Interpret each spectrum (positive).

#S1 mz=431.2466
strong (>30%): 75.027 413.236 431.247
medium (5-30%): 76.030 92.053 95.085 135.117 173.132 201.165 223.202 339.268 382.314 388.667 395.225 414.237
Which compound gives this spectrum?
Neutral losses: H2O to 413.236. Fragments with one fitting formula: 173.132 C13H17+, 135.117 C10H15+, 95.085 C7H11+. Candidate ion formulas, none certain: C23H35N4O2S+, score 0.15. Observed at 348 s.

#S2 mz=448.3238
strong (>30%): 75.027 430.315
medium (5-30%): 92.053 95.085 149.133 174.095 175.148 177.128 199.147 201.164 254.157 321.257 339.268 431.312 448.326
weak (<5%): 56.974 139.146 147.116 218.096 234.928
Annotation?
Tentative composition C27H46NO2S+. Observed at 350 s.
Annotated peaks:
75.027 = C3H7S+
92.053 = C3H10NS+
95.085 = C7H11+
147.116 = C11H15+
149.133 = C11H17+
174.095 = C8H16NOS+
175.148 = C13H19+
177.128 = C12H17O+
201.164 = C15H21+
254.157 = C14H24NOS+ loss of C13H22O
321.257 = C24H33+ loss of C3H13NO2S
339.268 = C24H35O+ loss of C3H11NOS
430.315 = C27H44NOS+ loss of H2O
448.326 = C27H46NO2S+ precursor

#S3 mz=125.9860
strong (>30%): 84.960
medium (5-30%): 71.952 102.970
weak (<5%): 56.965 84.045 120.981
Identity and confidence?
Likely calcium adduct ion: CaC3H4NO2+. Observed at 351 s.

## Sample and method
Species: Rattus norvegicus
Instrument: Q Exactive
Extract: 50% MeOH
Material: cecum
Setting: site MI
Method: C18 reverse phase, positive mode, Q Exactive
Study: CMI - SEED - Cecum Metabolomics
